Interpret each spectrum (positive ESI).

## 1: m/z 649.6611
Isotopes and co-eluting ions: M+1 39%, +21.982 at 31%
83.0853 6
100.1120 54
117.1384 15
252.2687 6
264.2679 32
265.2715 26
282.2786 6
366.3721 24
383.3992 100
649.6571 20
Tentatively N-[6-(octadecanoylamino)hexyl]octadecanamide, CCCCCCCCCCCCCCCCCC(=O)NCCCCCCNC(=O)CCCCCCCCCCCCCCCCC or a related isomer (C42H84N2O2, [M+H]+). Class: Fatty Acyls. RT = 1235 s.
Assigned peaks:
- 649.6571 C42H85N2O2+ (precursor)
- 383.3992 C24H51N2O+
- 366.3721 C24H48NO+
- 282.2786 C18H36NO+
- 264.2679 C18H34N+
- 252.2687 C17H34N+
- 117.1384 C6H17N2+
- 100.1120 C6H14N+
- 83.0853 C6H11+
Ranked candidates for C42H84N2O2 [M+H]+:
- N-[6-(octadecanoylamino)hexyl]octadecanamide, CCCCCCCCCCCCCCCCCC(=O)NCCCCCCNC(=O)CCCCCCCCCCCCCCCCC, p=40%
- none of these, p=60%

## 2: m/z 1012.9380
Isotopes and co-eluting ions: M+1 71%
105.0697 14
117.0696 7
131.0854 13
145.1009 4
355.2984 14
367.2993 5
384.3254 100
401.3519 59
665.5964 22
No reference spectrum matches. No confident formula. Small ions: 131.0854 C10H11+, 117.0696 C9H9+, 105.0697 C8H9+. RT = 1239 s

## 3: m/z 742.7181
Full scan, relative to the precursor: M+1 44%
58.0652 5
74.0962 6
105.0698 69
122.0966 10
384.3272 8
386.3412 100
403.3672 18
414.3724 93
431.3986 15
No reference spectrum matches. Candidate ion formulas, none certain: C48H92N3O2+ 0.64. If C48H92N3O2+: fragments: 431.3986 C28H51N2O+, 414.3724 C28H48NO+, 403.3672 C26H47N2O+, 386.3412 C26H44NO+, 384.3272 C26H42NO+, 122.0966 C8H12N+, 105.0698 C8H9+, 74.0962 C4H12N+, 58.0652 C3H8N+. RT = 1239 s

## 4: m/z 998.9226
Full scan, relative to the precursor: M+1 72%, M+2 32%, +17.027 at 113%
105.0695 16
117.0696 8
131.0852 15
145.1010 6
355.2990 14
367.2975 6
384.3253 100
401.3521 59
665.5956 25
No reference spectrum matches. No confident formula. Small ions: 145.1010 C11H13+, 131.0852 C10H11+, 117.0696 C9H9+, 105.0695 C8H9+. RT = 1239 s

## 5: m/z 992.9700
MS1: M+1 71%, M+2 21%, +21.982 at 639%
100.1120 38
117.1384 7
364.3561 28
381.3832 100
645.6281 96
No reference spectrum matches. No confident formula. Small ions: 117.1384 C6H17N2+, 100.1120 C6H14N+. RT = 1239 s

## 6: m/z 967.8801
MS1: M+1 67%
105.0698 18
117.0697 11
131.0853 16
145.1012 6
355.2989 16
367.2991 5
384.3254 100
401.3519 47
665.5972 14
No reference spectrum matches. No confident formula. Small ions: 145.1012 C11H13+, 131.0853 C10H11+, 117.0697 C9H9+, 105.0698 C8H9+. RT = 1240 s

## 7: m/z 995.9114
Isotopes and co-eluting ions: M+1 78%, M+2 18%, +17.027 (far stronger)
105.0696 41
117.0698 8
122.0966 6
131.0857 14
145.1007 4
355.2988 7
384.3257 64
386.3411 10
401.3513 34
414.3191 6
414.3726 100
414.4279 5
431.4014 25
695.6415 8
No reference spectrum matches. No confident formula. Small ions: 131.0857 C10H11+, 122.0966 C8H12N+, 117.0698 C9H9+, 105.0696 C8H9+. RT = 1243 s

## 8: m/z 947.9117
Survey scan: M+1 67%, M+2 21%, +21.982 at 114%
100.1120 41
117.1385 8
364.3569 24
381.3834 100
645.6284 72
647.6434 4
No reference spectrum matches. No confident formula. Small ions: 117.1385 C6H17N2+, 100.1120 C6H14N+. RT = 1243 s

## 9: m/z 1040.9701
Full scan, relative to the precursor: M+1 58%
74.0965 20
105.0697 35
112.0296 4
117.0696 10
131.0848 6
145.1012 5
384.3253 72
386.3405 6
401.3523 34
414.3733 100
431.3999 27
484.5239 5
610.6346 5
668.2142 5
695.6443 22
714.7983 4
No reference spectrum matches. No confident formula. Small ions: 131.0848 C10H11+, 117.0696 C9H9+, 105.0697 C8H9+, 74.0965 C4H12N+. RT = 1244 s

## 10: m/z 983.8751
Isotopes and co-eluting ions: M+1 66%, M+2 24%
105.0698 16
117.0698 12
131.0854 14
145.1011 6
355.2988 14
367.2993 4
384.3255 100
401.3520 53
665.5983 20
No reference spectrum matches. No confident formula. Small ions: 145.1011 C11H13+, 131.0854 C10H11+, 117.0698 C9H9+, 105.0698 C8H9+. RT = 1244 s

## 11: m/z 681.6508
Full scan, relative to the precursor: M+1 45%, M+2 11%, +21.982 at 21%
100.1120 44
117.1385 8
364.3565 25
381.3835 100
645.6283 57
Tentatively CCCCCCC(O)CCCCCCCCCCC(=O)NCCCCCCNC(=O)CCCCCCCCCCC(O)CCCCCC or a related isomer (C42H84N2O4, [M+H]+). Class: Fatty Acyls. RT = 1245 s.
Assigned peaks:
- 645.6283 C42H81N2O2+ loss of 2 H2O
- 381.3835 C24H49N2O+
- 364.3565 C24H46NO+
- 117.1385 C6H17N2+
- 100.1120 C6H14N+
Ranked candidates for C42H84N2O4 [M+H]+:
- CCCCCCC(O)CCCCCCCCCCC(=O)NCCCCCCNC(=O)CCCCCCCCCCC(O)CCCCCC, p=51%
- none of these, p=49%

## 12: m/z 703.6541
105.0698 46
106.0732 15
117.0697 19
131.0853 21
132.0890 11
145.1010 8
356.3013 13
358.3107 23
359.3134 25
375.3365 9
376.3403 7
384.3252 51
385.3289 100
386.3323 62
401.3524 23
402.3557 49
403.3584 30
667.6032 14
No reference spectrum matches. No confident formula. Small ions: 145.1010 C11H13+, 131.0853 C10H11+, 117.0697 C9H9+, 105.0698 C8H9+. The spectrum may be mixed. RT = 1250 s

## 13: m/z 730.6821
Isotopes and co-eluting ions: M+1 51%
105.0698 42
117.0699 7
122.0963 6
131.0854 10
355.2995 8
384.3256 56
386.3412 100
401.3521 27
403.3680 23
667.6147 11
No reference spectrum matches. Candidate ion formulas, none certain: C46H88N3O3+ 0.28. Small ions: 131.0854 C10H11+, 122.0963 C8H12N+, 117.0699 C9H9+, 105.0698 C8H9+. RT = 1253 s

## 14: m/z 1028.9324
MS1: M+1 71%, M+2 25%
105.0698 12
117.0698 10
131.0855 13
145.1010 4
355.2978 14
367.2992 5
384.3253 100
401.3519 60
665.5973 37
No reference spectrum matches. No confident formula. Small ions: 131.0855 C10H11+, 117.0698 C9H9+, 105.0698 C8H9+. RT = 1253 s

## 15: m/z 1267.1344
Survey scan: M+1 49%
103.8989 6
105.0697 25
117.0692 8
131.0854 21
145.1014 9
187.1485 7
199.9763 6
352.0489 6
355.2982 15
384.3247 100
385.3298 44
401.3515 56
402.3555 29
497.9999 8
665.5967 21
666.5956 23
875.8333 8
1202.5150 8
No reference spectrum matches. No confident formula. Small ions: 145.1014 C11H13+, 131.0854 C10H11+, 117.0692 C9H9+, 105.0697 C8H9+. RT = 1254 s

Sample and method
Organism: Homo sapiens
MS platform: Thermo Q Exactive Orbitrap
Strain: A549
Genotype: wild type
Method: reversed phase C30, positive mode
Time: 24 hours
Material: lung cancer cells
Sample metadata: sample source: A549 cell line
Data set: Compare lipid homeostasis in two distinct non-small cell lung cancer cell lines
